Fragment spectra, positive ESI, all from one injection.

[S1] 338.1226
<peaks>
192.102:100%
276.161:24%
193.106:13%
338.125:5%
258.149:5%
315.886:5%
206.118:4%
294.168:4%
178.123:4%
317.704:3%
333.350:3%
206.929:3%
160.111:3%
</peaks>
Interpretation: Ranked ion formulas (unconfirmed): C16H20NO7+ 0.28. It comes off at 36 s.

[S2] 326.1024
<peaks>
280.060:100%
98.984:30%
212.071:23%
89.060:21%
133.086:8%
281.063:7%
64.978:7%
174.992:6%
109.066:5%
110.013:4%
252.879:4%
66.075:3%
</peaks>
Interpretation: Precursor loses C2H6O to 280.060. Small ions: 109.066 C7H9O+, 89.060 C4H9O2+. Commonly read as 89.060 (polyethylene glycol unit), though other structures fit. It comes off at 115 s.

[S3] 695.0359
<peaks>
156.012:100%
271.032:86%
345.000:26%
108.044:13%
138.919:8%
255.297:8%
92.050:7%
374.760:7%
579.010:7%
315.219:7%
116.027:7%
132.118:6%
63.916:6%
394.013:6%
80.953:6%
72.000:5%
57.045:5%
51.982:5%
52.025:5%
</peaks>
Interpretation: Small ions: 92.050 C6H6N+, 57.045 C2H5N2+. It comes off at 130 s.

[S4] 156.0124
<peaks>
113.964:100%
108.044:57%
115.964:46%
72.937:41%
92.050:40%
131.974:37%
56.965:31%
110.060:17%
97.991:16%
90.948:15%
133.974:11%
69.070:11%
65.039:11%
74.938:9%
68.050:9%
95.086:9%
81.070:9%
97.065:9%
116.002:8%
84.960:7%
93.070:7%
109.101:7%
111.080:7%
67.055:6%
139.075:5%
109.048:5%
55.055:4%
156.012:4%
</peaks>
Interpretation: Likely formula C6H5NO2S ([M+H]+, ion C6H6NO2S+). Some main peaks are unassigned, so the spectrum may be mixed. It comes off at 148 s.

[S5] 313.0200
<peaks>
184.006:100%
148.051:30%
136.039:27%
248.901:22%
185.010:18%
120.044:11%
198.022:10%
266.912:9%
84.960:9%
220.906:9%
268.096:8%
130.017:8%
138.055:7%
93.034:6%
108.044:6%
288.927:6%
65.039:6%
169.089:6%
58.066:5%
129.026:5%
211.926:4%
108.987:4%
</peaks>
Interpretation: Small ions: 65.039 C5H5+, 58.066 C3H8N+. It comes off at 150 s.

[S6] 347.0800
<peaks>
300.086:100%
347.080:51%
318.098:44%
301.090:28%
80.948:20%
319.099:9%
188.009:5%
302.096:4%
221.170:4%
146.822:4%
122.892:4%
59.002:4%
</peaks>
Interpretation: The ion is C13H16N4NaO4S+. This ion alone may not settle the call. It comes off at 211 s.

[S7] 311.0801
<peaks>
311.081:100% C12H15N4O4S+ (precursor)
156.012:55% C6H6NO2S+
156.077:53% C6H10N3O2+
108.045:22% C6H6NO+
245.104:19% C12H13N4O2+
288.927:17%
282.076:7%
92.050:6% C6H6N+
306.934:5%
232.958:4%
59.982:4%
203.854:4%
59.985:4%
73.962:4%
</peaks>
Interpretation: Likely Sulfadimethoxine, COc1cc(NS(=O)(=O)c2ccc(N)cc2)nc(OC)n1 (C12H14N4O4S, [M+H]+). Likely class: Benzene and substituted derivatives. It comes off at 215 s.
Possible structures for C12H14N4O4S [M+H]+ (probability): Sulfadimethoxine, COc1cc(NS(=O)(=O)c2ccc(N)cc2)nc(OC)n1 75% | sulphamoprine, COc1cc(OC)nc(NS(=O)(=O)c2ccc(N)cc2)n1 9% | Sulfadoxine, COc1ncnc(NS(=O)(=O)c2ccc(N)cc2)c1OC 5% | none of these 11%

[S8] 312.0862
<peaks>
284.092:100% C16H14NO4+
266.081:56% C16H12NO3+
240.102:34% C15H14NO2+
285.095:22%
212.071:14% C13H10NO2+
267.084:12%
156.077:12%
156.012:9%
266.912:7%
288.928:7%
210.091:7% C14H12NO+
248.901:6%
241.105:6%
108.045:3%
192.910:3%
212.104:2%
</peaks>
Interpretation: Likely formula C17H13NO5 ([M+H]+, ion C17H14NO5+). It comes off at 221 s.

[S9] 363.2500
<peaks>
57.070:100% C4H9+
149.024:79% C8H5O3+
90.977:14%
158.965:6%
150.028:3%
</peaks>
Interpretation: [M+H]+ of C22H34O4; a weak lead is Diheptyl phthalate, CCCCCCCOC(=O)c1ccccc1C(=O)OCCCCCCC or something close to it. Likely class: Benzene and substituted derivatives. It comes off at 232 s.
Possible structures for C22H34O4 [M+H]+ (probability): Diisoheptyl phthalate, CC(C)CCCCOC(=O)c1ccccc1C(=O)OCCCCC(C)C 30% | Diheptyl phthalate, CCCCCCCOC(=O)c1ccccc1C(=O)OCCCCCCC 13% | bis(4,4-dimethylpentyl) benzene-1,2-dicarboxylate, CC(C)(C)CCCOC(=O)c1ccccc1C(=O)OCCCC(C)(C)C 8% | bis(2-ethylpentyl) benzene-1,2-dicarboxylate, CCCC(CC)COC(=O)c1ccccc1C(=O)OCC(CC)CCC 5% | bis(4-methylhexyl) benzene-1,2-dicarboxylate, CCC(C)CCCOC(=O)c1ccccc1C(=O)OCCCC(C)CC 5% | none of these 39%

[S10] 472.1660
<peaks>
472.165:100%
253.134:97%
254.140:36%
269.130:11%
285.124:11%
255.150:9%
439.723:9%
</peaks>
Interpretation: Ranked ion formulas (unconfirmed): C28H27NO4P+ 0.50. It comes off at 255 s.

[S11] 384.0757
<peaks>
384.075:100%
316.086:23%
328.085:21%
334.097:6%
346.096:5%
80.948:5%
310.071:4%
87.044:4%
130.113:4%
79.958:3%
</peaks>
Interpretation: Small ions: 87.044 C4H7O2+. Ranked ion formulas (unconfirmed): C19H15ClN3O4+ 0.16. It comes off at 257 s.

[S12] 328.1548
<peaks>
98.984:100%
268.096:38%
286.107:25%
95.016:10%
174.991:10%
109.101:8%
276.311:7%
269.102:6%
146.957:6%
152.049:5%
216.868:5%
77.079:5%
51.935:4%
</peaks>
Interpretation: Precursor loses C3H6 to 286.107. Small ions: 109.101 C8H13+. It comes off at 301 s.

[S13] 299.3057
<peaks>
282.279:100% C18H36NO+
283.283:22%
299.306:11% C18H39N2O+ (precursor)
162.998:3%
</peaks>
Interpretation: [M+H]+ of C18H38N2O; a weak lead is N-(2-aminoethyl)hexadecanamide, CCCCCCCCCCCCCCCC(=O)NCCN or something close to it. It comes off at 308 s.
Possible structures for C18H38N2O [M+H]+ (probability): N-(2-aminoethyl)hexadecanamide, CCCCCCCCCCCCCCCC(=O)NCCN 60% | none of these 40%

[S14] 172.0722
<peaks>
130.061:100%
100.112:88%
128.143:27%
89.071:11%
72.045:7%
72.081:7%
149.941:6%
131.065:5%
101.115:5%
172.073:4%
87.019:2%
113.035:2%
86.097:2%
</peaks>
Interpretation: Likely formula C6H9N3O3 ([M+H]+, ion C6H10N3O3+). It comes off at 339 s.

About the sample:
MS platform: Q Exactive
Material: sulfa drug standard mix (sulfamethazine, sulfamethizole, sulfachloropyridazine, amitriptyline, coumarin 314)
Run type: standard
Project: ONR RatStudy
Tags: Sleep Deprivation
